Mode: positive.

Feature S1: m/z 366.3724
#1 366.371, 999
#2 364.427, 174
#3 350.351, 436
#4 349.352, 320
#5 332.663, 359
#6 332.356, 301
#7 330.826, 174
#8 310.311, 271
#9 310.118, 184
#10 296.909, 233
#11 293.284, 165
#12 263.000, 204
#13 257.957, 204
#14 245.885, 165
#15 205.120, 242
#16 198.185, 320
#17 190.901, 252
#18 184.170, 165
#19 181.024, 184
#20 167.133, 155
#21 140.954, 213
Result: Best ion formula, uncertain: C24H48NO+. This scan alone may not settle the call. Observed at 380 s.

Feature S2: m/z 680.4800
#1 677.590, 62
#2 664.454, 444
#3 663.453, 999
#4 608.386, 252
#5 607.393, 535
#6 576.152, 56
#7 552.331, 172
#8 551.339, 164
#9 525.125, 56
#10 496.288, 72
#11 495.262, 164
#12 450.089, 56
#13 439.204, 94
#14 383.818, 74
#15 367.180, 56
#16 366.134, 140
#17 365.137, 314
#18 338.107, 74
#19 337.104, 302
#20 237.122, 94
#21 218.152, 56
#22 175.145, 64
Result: Best ion formula, uncertain: C42H67NO4P+. Likely class: Organic phosphoric acids and derivatives. This scan alone may not settle the call. Observed at 381 s.
Peak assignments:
  218.152: C14H20NO+
  237.122: C10H22O4P+
  439.204: C26H32O4P+
  495.262: C30H40O4P+
  607.393: C38H56O4P+ (loss of C4H11N)
  608.386: C37H55NO4P+ (loss of C5H12)
  663.453: C42H64O4P+ (loss of NH3)

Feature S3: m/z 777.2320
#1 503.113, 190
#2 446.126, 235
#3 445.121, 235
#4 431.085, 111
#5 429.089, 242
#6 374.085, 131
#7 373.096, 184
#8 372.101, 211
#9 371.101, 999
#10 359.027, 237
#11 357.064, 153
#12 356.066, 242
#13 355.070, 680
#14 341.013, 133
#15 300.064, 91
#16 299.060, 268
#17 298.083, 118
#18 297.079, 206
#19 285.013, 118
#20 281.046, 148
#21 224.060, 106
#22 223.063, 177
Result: Likely siloxane background ion. This scan alone may not settle the call. Observed at 384 s.

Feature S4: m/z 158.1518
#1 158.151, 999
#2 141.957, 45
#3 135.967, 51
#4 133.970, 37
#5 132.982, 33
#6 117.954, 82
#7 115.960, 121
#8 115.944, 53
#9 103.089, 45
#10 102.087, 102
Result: Likely inorganic or metal-containing ion. This scan alone may not settle the call. Observed at 389 s.

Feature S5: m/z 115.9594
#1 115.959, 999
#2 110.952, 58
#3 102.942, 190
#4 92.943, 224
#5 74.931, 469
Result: Likely inorganic or metal-containing ion. Observed at 398 s.

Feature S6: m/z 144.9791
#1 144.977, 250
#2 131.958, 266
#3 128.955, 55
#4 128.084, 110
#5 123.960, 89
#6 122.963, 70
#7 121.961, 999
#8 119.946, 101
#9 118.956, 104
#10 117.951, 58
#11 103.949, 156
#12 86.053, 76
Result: Likely inorganic or metal-containing ion. Observed at 398 s.

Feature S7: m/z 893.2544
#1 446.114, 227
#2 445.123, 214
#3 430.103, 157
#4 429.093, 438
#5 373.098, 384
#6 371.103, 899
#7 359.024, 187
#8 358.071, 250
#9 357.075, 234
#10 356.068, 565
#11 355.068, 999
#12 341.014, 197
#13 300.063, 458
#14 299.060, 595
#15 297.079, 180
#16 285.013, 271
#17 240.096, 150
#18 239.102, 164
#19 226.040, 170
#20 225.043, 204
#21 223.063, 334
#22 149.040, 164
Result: Likely siloxane background ion. This scan alone may not settle the call. Observed at 407 s.

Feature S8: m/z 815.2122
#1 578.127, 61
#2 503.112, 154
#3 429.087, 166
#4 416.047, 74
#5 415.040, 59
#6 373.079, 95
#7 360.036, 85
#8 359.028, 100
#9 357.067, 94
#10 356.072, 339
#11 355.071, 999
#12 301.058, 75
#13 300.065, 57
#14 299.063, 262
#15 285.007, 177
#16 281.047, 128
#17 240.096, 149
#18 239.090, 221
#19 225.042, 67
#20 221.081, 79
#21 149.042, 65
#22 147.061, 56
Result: Likely siloxane background ion. Observed at 409 s.

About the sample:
Sample origin: Homo sapiens
Mass spectrometer: maXis
Clinical group: healthy
Material: urine
Study: DrugMetabolism
Tags: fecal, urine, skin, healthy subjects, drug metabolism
